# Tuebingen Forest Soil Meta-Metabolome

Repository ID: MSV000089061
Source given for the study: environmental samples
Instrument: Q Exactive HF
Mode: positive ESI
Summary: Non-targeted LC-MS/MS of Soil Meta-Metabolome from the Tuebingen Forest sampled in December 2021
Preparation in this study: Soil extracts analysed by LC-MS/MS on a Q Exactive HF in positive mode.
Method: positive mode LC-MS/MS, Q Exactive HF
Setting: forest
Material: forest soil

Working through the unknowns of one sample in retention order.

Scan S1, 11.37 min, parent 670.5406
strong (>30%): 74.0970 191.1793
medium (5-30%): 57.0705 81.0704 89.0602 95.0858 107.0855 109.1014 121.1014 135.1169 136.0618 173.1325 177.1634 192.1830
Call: Ion formula probably C42H72NO5+.
Peak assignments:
57.0705 C4H9+
81.0704 C6H9+
95.0858 C7H11+
107.0855 C8H11+
109.1014 C8H13+
177.1634 C13H21+
191.1793 C14H23+

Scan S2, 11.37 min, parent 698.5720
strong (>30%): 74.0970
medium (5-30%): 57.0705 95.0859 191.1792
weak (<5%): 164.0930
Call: By mass alone: 95.0859 C7H11+, 74.0970 C4H12N+.

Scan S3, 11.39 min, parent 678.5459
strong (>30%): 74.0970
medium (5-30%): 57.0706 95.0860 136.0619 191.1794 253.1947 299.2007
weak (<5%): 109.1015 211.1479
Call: By mass alone: 136.0619 C5H6N5+, 95.0860 C7H11+, 74.0970 C4H12N+. Possible markers: 136.0619 (protonated adenine).

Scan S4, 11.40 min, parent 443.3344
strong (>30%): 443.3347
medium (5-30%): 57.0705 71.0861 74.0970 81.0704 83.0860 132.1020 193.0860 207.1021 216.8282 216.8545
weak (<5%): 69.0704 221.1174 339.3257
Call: Ion C23H48NaO6+, likely [M+Na]+ of C23H48O6; structure open. This ion alone may not settle the call.
Peak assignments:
57.0705 C4H9+
69.0704 C5H9+
71.0861 C5H11+
81.0704 C6H9+
83.0860 C6H11+
339.3257 C22H43O2+
443.3347 precursor

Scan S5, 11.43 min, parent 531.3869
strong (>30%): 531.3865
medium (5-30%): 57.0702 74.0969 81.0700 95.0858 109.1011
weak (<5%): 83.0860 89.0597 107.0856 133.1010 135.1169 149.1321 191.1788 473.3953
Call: Ion C27H56NaO8+, likely [M+Na]+ of C27H56O8; structure open. Class: Organooxygen compounds. This ion alone may not settle the call.
Peak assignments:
57.0702 C4H9+
81.0700 C6H9+
83.0860 C6H11+
95.0858 C7H11+
107.0856 C8H11+
109.1011 C8H13+
149.1321 C11H17+
191.1788 C14H23+
531.3865 precursor

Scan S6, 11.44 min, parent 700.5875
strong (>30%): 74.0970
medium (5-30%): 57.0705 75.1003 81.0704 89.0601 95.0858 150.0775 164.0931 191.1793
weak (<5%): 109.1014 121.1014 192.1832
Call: By mass alone: 164.0931 C7H10N5+, 150.0775 C6H8N5+, 95.0858 C7H11+, 89.0601 C4H9O2+, 81.0704 C6H9+, 74.0970 C4H12N+.

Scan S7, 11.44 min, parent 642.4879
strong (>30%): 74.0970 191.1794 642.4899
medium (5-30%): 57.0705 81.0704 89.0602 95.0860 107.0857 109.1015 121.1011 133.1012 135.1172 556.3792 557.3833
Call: Formula candidates: C43H64NO3+ (80% of fragment height). Assuming C43H64NO3+: fragment formulas: 556.3792 C37H50NO3+, 191.1794 C14H23+, 109.1015 C8H13+, 107.0857 C8H11+, 95.0860 C7H11+, 81.0704 C6H9+, 74.0970 C4H12N+, 57.0705 C4H9+.

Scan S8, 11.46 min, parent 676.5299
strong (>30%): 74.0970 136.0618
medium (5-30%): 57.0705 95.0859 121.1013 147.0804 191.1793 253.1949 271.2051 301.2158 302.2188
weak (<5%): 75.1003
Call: Ion formula probably C44H70NO4+.
Peak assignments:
57.0705 C4H9+
95.0859 C7H11+
191.1793 C14H23+
253.1949 C19H25+
271.2051 C19H27O+
301.2158 C20H29O2+

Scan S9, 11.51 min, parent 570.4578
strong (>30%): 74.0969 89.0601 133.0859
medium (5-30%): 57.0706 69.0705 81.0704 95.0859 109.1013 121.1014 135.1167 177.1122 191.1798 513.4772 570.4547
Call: Ion formula probably C29H64NO9+. This scan alone may not settle the call.
Peak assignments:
57.0706 C4H9+
69.0705 C5H9+
81.0704 C6H9+
89.0601 C4H9O2+
95.0859 C7H11+
109.1013 C8H13+
177.1122 C8H17O4+
191.1798 C14H23+
570.4547 precursor

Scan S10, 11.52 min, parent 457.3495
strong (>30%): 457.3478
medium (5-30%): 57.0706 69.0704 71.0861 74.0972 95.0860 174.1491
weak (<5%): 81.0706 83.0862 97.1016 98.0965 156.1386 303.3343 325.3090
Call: Mass differences fit C5H8O4 to 325.3090. By mass alone: 174.1491 C9H20NO2+, 156.1386 C9H18NO+, 98.0965 C6H12N+, 97.1016 C7H13+, 95.0860 C7H11+, 69.0704 C5H9+.

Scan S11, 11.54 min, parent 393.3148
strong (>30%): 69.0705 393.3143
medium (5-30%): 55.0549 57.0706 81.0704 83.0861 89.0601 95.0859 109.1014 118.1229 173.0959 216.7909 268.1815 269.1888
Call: [M+H]+ of C28H40O; best candidate, uncertain: Ergosta-4,6,8(14),22-tetraen-3-one, CC(C)C(C)C=CC(C)C1CCC2=C3C=CC4=CC(=O)CCC4(C)C3CCC21C.
Structure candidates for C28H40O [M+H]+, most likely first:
Ergosta-4,6,8(14),22-tetraen-3-one, CC(C)C(C)C=CC(C)C1CCC2=C3C=CC4=CC(=O)CCC4(C)C3CCC21C, p=60%
other, p=40%
Peak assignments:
55.0549 C4H7+
57.0706 C4H9+
69.0705 C5H9+
81.0704 C6H9+
83.0861 C6H11+
95.0859 C7H11+
109.1014 C8H13+
173.0959 C12H13O+
393.3143 precursor

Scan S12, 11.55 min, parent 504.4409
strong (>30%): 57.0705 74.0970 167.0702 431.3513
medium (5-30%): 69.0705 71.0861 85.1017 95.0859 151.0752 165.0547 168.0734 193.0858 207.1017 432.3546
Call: Ion formula probably C32H58NO3+.
Peak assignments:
57.0705 C4H9+
69.0705 C5H9+
71.0861 C5H11+
74.0970 C4H12N+
85.1017 C6H13+
95.0859 C7H11+
151.0752 C9H11O2+
165.0547 C9H9O3+
167.0702 C9H11O3+
193.0858 C11H13O3+
207.1017 C12H15O3+

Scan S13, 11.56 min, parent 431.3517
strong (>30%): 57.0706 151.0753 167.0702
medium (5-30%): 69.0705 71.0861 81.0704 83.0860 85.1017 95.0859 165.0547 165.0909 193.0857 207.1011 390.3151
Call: Ion C28H47O3+, likely [M+H]+ of C28H46O3; structure open.
Structure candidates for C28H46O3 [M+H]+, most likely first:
CC(=CCC1=C(O)C(C)=C(C)C(=O)C1=O)CCCC(C)CCCC(C)CCCC(C)C, p=25%
CC1=C(C)C2=C(CCC(C)(CCCC(C)CCCC(C)CCCC(C)C)O2)C(=O)C1=O, p=19%
2-hexadecyl-2,7,8-trimethyl-3,4-dihydrochromene-5,6-dione, CCCCCCCCCCCCCCCCC1(C)CCC2=C(O1)C(C)=C(C)C(=O)C2=O, p=3%
other, p=53%
Peak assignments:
57.0706 C4H9+
69.0705 C5H9+
71.0861 C5H11+
81.0704 C6H9+
83.0860 C6H11+
85.1017 C6H13+
95.0859 C7H11+
151.0753 C9H11O2+
165.0547 C9H9O3+
165.0909 C10H13O2+
167.0702 C9H11O3+
193.0857 C11H13O3+
207.1011 C12H15O3+

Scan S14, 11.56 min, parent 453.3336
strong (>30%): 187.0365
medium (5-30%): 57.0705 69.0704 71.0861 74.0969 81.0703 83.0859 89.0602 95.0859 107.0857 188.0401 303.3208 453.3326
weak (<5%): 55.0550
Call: Ion C28H46NaO3+, likely [M+Na]+ of C28H46O3; structure open. This ion alone may not settle the call.
Peak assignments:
55.0550 C4H7+
57.0705 C4H9+
69.0704 C5H9+
71.0861 C5H11+
81.0703 C6H9+
83.0859 C6H11+
95.0859 C7H11+
107.0857 C8H11+
187.0365 C9H8NaO3+
453.3326 precursor

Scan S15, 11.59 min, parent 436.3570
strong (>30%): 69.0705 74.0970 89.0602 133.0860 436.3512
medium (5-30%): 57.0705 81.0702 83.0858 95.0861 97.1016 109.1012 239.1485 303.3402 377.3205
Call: Ion formula probably C30H46NO+. This ion alone may not settle the call.
Peak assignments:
57.0705 C4H9+
69.0705 C5H9+
74.0970 C4H12N+
81.0702 C6H9+
83.0858 C6H11+
95.0861 C7H11+
97.1016 C7H13+
109.1012 C8H13+
377.3205 C28H41+ (loss of C2H5NO)

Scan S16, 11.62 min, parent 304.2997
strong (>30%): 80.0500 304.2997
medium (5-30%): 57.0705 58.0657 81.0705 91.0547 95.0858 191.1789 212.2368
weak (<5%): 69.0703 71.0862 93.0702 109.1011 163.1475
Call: Tentatively Benzododecinium, CCCCCCCCCCCC[N+](C)(C)Cc1ccccc1 or a related isomer (C21H38N, [M]+).
Structure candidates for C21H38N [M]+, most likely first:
Benzododecinium, CCCCCCCCCCCC[N+](C)(C)Cc1ccccc1, p=66%
Cetylpyridinium, CCCCCCCCCCCCCCCC[n+]1ccccc1, p=6%
other, p=28%
Peak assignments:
57.0705 C4H9+
58.0657 C3H8N+
69.0703 C5H9+
71.0862 C5H11+
80.0500 C5H6N+
81.0705 C6H9+
91.0547 C7H7+
93.0702 C7H9+
95.0858 C7H11+
109.1011 C8H13+
163.1475 C12H19+
191.1789 C14H23+
212.2368 C14H30N+ (loss of C7H8)
304.2997 precursor

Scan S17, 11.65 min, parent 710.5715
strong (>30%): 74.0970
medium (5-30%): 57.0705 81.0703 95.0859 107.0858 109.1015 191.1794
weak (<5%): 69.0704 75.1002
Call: Formula candidates: C45H76NO5+ (68% of fragment height). Assuming C45H76NO5+: fragments: 191.1794 C14H23+, 109.1015 C8H13+, 107.0858 C8H11+, 95.0859 C7H11+, 81.0703 C6H9+, 69.0704 C5H9+, 57.0705 C4H9+.

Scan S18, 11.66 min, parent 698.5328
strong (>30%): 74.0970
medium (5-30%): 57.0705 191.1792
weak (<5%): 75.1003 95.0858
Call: Formula candidates: C36H77NO9P+ (72% of fragment height). The first would be C36H76NO9P as [M+H]+. Assuming C36H77NO9P+: peaks explained: 191.1792 C14H23+, 95.0858 C7H11+, 74.0970 C4H12N+, 57.0705 C4H9+.

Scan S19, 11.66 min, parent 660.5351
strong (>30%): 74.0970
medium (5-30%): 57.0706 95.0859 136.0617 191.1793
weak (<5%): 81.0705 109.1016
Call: Formula candidates: C44H70NO3+ (65% of fragment height). Assuming C44H70NO3+: fragment formulas: 191.1793 C14H23+, 109.1016 C8H13+, 95.0859 C7H11+, 81.0705 C6H9+, 57.0706 C4H9+.

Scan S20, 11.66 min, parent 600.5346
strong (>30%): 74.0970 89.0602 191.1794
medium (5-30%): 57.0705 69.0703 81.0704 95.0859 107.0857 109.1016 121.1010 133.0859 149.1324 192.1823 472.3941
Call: By mass alone: 149.1324 C11H17+, 109.1016 C8H13+, 107.0857 C8H11+, 95.0859 C7H11+, 89.0602 C4H9O2+, 81.0704 C6H9+, 74.0970 C4H12N+, 69.0703 C5H9+. Possible markers: 89.0602 (polyethylene glycol unit).

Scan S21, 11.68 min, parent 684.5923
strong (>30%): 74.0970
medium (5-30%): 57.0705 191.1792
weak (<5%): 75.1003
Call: Ion formula probably C44H78NO4+.
Peak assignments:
57.0705 C4H9+
191.1792 C14H23+

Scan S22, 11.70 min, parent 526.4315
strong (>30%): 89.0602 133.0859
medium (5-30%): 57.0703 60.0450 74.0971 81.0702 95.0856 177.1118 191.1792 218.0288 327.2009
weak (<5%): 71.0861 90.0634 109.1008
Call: Ion formula probably C27H60NO8+. Class: Organooxygen compounds.
Structure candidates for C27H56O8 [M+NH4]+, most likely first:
CCCCCCCCCCCCCOCCOCCOCCOCCOCCOCCOCCO, p=24%
CC(C)CCCCCCCCCCOCCOCCOCCOCCOCCOCCOCCO, p=3%
CCCCCCCCCCCC(C)OCCOCCOCCOCCOCCOCCOCCO (in silico), p=3%
other, p=70%
Peak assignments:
57.0703 C4H9+
71.0861 C5H11+
81.0702 C6H9+
95.0856 C7H11+
109.1008 C8H13+
191.1792 C14H23+
327.2009 C14H31O8+

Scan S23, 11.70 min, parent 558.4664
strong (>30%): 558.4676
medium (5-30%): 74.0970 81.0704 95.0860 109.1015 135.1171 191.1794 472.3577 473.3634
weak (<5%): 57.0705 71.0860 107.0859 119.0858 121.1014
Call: By mass alone: 119.0858 C9H11+, 109.1015 C8H13+, 107.0859 C8H11+, 95.0860 C7H11+, 81.0704 C6H9+, 74.0970 C4H12N+, 71.0860 C5H11+.

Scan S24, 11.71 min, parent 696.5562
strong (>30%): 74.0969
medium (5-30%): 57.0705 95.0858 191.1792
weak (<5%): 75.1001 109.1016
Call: Formula candidates: C44H74NO5+ (68% of fragment height). Assuming C44H74NO5+: assigned ions: 191.1792 C14H23+, 109.1016 C8H13+, 95.0858 C7H11+, 57.0705 C4H9+.

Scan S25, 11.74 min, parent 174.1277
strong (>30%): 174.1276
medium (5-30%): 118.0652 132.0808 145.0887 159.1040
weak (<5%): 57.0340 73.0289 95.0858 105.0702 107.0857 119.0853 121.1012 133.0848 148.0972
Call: Ion C12H16N+, likely [M+H]+ of C12H15N; structure open.
Structure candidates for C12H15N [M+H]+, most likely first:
2,2,4-Trimethyl-1,2-dihydroquinoline, CC1=CC(C)(C)Nc2ccccc21, p=44%
4,4,6-trimethyl-1H-cyclohepta[b]pyrrole, CC1=CC(C)(C)c2cc[nH]c2C=C1, p=4%
2,2,3-trimethyl-1H-quinoline, CC1=Cc2ccccc2NC1(C)C, p=3%
other, p=49%
Peak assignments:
95.0858 C7H11+ (loss of C5H5N)
105.0702 C8H9+ (loss of C4H7N)
107.0857 C8H11+ (loss of C4H5N)
118.0652 C8H8N+ (loss of C4H8)
119.0853 C9H11+ (loss of C3H5N)
132.0808 C9H10N+ (loss of C3H6)
159.1040 C11H13N+•
174.1276 precursor

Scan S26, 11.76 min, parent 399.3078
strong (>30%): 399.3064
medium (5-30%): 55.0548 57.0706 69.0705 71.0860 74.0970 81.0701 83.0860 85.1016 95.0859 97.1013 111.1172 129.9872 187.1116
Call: By mass alone: 111.1172 C8H15+, 97.1013 C7H13+, 95.0859 C7H11+, 85.1016 C6H13+, 83.0860 C6H11+, 81.0701 C6H9+, 71.0860 C5H11+.

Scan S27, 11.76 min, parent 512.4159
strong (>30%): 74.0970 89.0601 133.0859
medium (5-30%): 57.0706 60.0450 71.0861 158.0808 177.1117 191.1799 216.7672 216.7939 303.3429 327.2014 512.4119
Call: Ion formula probably C26H58NO8+.
Peak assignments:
57.0706 C4H9+
71.0861 C5H11+
89.0601 C4H9O2+
158.0808 C7H12NO3+
177.1117 C8H17O4+
191.1799 C14H23+
327.2014 C14H31O8+
512.4119 precursor

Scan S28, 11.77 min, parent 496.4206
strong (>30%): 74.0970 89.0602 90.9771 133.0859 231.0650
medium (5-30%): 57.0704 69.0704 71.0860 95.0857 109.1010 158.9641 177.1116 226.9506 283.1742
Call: Ion formula probably C26H58NO7+. The call may need more than this one scan.
Peak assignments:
57.0704 C4H9+
69.0704 C5H9+
71.0860 C5H11+
95.0857 C7H11+
109.1010 C8H13+

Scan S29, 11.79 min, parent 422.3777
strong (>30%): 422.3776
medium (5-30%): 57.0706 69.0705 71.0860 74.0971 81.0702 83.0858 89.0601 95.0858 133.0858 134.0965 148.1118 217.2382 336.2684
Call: Composition C30H48N+; not identified further. Class: Benzene and substituted derivatives. This scan alone may not settle the call.
Peak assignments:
57.0706 C4H9+
69.0705 C5H9+
71.0860 C5H11+
74.0971 C4H12N+
81.0702 C6H9+
83.0858 C6H11+
95.0858 C7H11+
134.0965 C9H12N+
148.1118 C10H14N+
336.2684 C24H34N+ (loss of C6H14)
422.3776 precursor
